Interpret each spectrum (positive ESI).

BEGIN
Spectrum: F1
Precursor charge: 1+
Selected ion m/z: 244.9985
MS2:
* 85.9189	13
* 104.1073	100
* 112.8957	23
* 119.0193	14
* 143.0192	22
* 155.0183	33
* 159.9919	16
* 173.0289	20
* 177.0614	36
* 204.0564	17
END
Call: Reads as inorganic or metal-containing ion. This scan alone may not settle the call. (p = 0.77). RT 0.2 min.

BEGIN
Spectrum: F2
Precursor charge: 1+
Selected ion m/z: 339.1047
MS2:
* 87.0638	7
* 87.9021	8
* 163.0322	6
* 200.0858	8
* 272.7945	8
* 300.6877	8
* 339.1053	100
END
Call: Tentative composition C14H20NaO8+. This ion alone may not settle the call. RT 0.5 min.

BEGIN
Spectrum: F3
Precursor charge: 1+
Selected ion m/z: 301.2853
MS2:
* 62.4484	5
* 78.0345	15 <C5H4N+>
* 81.2139	6
* 100.5627	6
* 113.7408	6
* 240.2328	100 <C15H30NO+ loss of C2H7NO>
* 301.2853	8 <C17H37N2O2+ precursor>
END
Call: Ion C17H37N2O2+, likely [M+H]+ of C17H36N2O2; structure open. This scan alone may not settle the call. (p = 0.73). RT 10.3 min.
Ranked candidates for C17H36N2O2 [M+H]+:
  lauramidopropyl dimethylamine oxide, CCCCCCCCCCCC(=O)NCCC[N+](C)(C)[O-]: 0.39
  N-[2-(2-hydroxyethylamino)ethyl]tridecanamide, CCCCCCCCCCCCC(=O)NCCNCCO: 0.04
  something else: 0.57

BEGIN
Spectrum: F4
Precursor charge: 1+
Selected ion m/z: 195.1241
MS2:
* 100.0245	8
* 103.0390	8
* 109.9591	11
* 126.0403	6
* 131.0195	9
* 136.0872	100 <C7H10N3+ loss of C2H5NO>
* 149.0123	8
* 154.0353	34
* 154.0981	30 <C7H12N3O+ loss of C2H3N>
* 172.0462	14
END
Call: Ion formula C9H15N4O+; adduct and structure open. This scan alone may not settle the call. (p = 0.94). RT 0.3 min.

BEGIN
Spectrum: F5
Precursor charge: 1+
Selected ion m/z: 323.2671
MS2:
* 71.0859	8 <C5H11+>
* 93.0699	9 <C7H9+>
* 99.0804	7 <C6H11O+>
* 107.0861	7 <C8H11+>
* 109.0652	8 <C7H9O+>
* 151.1123	10 <C10H15O+>
* 165.0906	9
* 262.2144	100 <C15H29NNaO+ loss of C2H7NO>
* 305.1761	12
* 323.2678	27 <C17H36N2NaO2+ precursor>
END
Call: Ion C17H36N2NaO2+, likely [M+Na]+ of C17H36N2O2; structure open. This ion alone may not settle the call. (p = 0.77). RT 4.4 min.

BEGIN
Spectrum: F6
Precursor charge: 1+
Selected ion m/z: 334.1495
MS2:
* 78.0730	12
* 78.0769	7
* 113.0810	6
* 137.0600	100 <C8H9O2+>
* 199.8625	6
* 218.2199	6
* 270.3177	8
* 283.7877	6
* 312.2867	16
* 312.3236	13
END
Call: Tentative composition C14H24NO8+. This scan alone may not settle the call. (p = 0.87). RT 0.5 min.

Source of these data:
Organism: Homo sapiens
Mass spectrometer: Q Exactive
Study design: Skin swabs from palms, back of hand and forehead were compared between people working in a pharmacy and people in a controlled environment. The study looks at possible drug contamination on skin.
Material: skin swab
Study: Pharm vs Control Skin study
